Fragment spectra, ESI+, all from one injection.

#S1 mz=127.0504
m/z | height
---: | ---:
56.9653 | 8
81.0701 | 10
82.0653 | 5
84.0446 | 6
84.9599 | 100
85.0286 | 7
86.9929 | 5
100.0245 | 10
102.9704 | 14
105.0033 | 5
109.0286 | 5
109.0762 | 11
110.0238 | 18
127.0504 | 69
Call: [M+H]+ of C5H6N2O2, probably Thymine, Cc1cnc(O)nc1O. Much of the strong signal is not assigned to this ion. tR 31 s.

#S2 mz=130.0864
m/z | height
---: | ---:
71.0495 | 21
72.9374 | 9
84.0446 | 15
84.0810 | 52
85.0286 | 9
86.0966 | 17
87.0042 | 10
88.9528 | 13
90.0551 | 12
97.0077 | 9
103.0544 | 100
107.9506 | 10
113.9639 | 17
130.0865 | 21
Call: Composition C6H12NO2+; not identified further. tR 28 s.

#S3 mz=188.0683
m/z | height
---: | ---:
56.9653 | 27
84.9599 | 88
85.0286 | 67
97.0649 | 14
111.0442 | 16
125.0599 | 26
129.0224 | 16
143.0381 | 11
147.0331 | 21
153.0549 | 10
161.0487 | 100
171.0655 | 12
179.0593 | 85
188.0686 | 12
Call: Best ion formula, uncertain: C9H11NNaO2+. Another ion of the same compound would help confirm this. Much of the strong signal is not assigned to this ion. tR 30 s.

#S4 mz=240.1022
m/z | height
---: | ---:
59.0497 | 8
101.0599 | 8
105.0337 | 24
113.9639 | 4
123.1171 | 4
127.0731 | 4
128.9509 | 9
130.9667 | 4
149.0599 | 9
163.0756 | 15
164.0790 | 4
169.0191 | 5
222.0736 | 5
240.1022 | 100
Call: Best ion formula, uncertain: C15H14NO2+. A better scan would help confirm this. tR 29 s.
Peak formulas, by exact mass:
  59.0497 = C3H7O+ loss of C12H7NO
  101.0599 = C5H9O2+ loss of C10H5N
  105.0337 = C7H5O+ loss of C8H9NO
  149.0599 = C9H9O2+ loss of C6H5N
  163.0756 = C10H11O2+ loss of C5H3N
  240.1022 = precursor

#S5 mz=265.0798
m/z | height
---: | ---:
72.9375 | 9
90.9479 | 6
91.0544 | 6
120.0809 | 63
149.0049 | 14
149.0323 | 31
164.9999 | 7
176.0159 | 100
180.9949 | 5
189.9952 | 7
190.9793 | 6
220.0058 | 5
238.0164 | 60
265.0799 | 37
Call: Composition C10H14N2NaO5+; not identified further. Much of the strong signal is not assigned to this ion. tR 29 s.

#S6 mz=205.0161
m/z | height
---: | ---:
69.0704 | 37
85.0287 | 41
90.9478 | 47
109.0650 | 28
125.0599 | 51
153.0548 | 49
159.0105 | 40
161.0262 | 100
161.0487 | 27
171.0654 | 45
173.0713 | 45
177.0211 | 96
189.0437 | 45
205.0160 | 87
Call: Likely iron adduct ion: FeC6H13O4+. tR 32 s.

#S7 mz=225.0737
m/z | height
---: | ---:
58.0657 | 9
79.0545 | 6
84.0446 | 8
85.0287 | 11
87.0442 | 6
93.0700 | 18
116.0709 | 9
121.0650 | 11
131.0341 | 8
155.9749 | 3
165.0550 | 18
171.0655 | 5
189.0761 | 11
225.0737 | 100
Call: Small ions: 171.0655 C8H11O4+, 131.0341 C5H7O4+, 116.0709 C5H10NO2+, 93.0700 C7H9+, 87.0442 C4H7O2+, 85.0287 C4H5O2+, 84.0446 C4H6NO+, 79.0545 C6H7+. Commonly read as 84.0446 (glutamate or glutamine fragment), though other structures fit. tR 31 s.

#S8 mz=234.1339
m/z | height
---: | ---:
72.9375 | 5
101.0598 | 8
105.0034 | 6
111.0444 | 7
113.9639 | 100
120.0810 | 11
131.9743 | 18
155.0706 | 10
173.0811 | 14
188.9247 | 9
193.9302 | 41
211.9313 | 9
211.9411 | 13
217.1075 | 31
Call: Composition C10H20NO5+; not identified further. A better scan would help confirm this. Much of the strong signal is not assigned to this ion. tR 28 s.

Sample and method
Organism: Mus musculus
MS platform: Q Exactive
Method: C18 positive mode DDA Q Exactive
Material: serum
Dataset: Maternal Infant Mouse Antibiotics
Keywords: antibiotics, milk
Accession: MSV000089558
